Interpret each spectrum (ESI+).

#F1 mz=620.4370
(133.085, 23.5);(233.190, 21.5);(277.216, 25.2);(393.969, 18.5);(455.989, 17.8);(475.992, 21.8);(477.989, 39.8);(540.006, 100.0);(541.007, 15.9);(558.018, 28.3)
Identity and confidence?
Composition C32H62NO10+; not identified further. This scan alone may not settle the call. Much of the strong signal is not assigned to this ion. Observed at 6.7 min.

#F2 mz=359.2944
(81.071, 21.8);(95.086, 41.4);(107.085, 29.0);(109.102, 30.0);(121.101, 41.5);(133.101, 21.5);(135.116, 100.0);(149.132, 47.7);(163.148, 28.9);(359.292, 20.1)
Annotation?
Tentatively Lithocholic acid, CC(CCC(=O)O)C1CCC2C3CCC4CC(O)CCC4(C)C3CCC12C (C24H40O3, [M+H-H2O]+). Likely class: Steroids and steroid derivatives. Confidence 0.59. Observed at 6.8 min.
Candidates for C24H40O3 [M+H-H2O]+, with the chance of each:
- 59% Lithocholic acid, CC(CCC(=O)O)C1CCC2C3CCC4CC(O)CCC4(C)C3CCC12C
- 4% CC(CCC(=O)O)C1CCC2C3CCC4CCCC(O)C4(C)C3CCC12C
- 3% 7alpha-Hydroxy-5beta-cholan-24-oic Acid, CC(CCC(=O)O)C1CCC2C3C(O)CC4CCCCC4(C)C3CCC12C
- 34% other
Peak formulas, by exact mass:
- m/z 359.292 C24H39O2+ precursor
- m/z 163.148 C12H19+
- m/z 149.132 C11H17+
- m/z 135.116 C10H15+
- m/z 133.101 C10H13+
- m/z 121.101 C9H13+
- m/z 109.102 C8H13+
- m/z 107.085 C8H11+
- m/z 95.086 C7H11+
- m/z 81.071 C6H9+

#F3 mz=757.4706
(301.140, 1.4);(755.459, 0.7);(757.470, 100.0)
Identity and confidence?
Tentative composition C38H70NaO13+. This ion alone may not settle the call. Confidence 0.83. Observed at 6.8 min.

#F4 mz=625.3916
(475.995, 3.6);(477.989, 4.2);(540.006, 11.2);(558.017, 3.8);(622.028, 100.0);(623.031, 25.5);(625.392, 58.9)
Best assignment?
Composition C32H58NaO10+; not identified further. This ion alone may not settle the call. Much of the strong signal is not assigned to this ion. Observed at 6.8 min.

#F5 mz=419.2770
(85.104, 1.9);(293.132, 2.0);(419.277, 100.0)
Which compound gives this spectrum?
Tentative composition C23H40NaO5+. This scan alone may not settle the call. Observed at 6.9 min.

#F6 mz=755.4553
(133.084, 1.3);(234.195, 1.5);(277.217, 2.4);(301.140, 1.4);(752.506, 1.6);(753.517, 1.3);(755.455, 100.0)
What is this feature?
Tentative composition C38H68NaO13+. This ion alone may not settle the call. Observed at 7.1 min.

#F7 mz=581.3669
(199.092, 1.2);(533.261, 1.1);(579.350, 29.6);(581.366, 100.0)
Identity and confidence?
Tentative composition C30H54NaO9+. This ion alone may not settle the call. Observed at 7.1 min.

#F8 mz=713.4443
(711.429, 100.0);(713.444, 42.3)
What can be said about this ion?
Tentative composition C36H66NaO12+. This ion alone may not settle the call. Observed at 7.1 min.

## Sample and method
Species: Homo sapiens
MS platform: maXis
Preparation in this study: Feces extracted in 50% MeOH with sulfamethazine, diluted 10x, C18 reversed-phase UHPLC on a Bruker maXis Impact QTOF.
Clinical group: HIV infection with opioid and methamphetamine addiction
Method: C18 RP-UHPLC, Bruker maXis Impact
Extract: 50% methanol
Material: feces
Treatment: no buffer
Project: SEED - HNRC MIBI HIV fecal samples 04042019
